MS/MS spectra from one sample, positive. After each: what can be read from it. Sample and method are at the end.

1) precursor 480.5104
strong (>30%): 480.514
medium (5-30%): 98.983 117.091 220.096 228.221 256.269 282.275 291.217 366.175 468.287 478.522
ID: Ion formula probably C32H66NO+. This scan alone may not settle the call. Retention 556 s.

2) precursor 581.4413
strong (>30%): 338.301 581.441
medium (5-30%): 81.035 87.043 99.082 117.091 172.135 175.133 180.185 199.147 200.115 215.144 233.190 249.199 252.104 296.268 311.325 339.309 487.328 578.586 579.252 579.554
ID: Ion formula probably C32H62NaO7+. Another ion of the same compound would help confirm this. Retention 555 s.

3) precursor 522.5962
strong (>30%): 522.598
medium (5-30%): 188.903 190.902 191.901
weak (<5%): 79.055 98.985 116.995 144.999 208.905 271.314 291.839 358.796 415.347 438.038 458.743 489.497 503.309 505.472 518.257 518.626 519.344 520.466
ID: Ion formula probably C36H76N+. Retention 557 s.

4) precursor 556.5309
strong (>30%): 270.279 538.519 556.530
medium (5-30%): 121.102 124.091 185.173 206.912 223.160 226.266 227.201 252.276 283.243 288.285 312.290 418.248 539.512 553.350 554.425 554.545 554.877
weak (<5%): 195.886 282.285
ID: Ion formula probably C34H70NO4+. Retention 557 s.

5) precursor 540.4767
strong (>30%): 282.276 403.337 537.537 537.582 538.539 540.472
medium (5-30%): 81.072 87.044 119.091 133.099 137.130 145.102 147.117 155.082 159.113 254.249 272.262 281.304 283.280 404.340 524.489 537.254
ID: Ion formula probably C34H63NNaO2+. Another ion of the same compound would help confirm this. Some main peaks are unassigned, so the spectrum may be mixed. Retention 568 s.

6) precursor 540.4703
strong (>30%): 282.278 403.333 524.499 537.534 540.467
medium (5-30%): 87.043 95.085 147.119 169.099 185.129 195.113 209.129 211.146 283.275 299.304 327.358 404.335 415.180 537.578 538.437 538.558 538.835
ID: Small ions: 95.085 C7H11+. Retention 567 s.

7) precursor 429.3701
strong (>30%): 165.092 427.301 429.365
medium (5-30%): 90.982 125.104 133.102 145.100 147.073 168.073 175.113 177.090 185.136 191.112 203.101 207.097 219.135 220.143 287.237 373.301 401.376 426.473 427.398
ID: Ion formula C29H49O2+; adduct and structure open. This scan alone may not settle the call. Retention 558 s.

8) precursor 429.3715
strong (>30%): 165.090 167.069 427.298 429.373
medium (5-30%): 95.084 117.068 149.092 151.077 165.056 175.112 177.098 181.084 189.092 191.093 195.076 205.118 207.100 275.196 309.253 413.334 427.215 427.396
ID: Ion formula probably C29H49O2+. Retention 556 s.

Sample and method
Species: Homo sapiens
MS platform: maXis impact HD
Sample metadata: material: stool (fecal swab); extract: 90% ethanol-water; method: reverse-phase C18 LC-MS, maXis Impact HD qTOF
Study: American Gut Phase 1 - Metabolomics
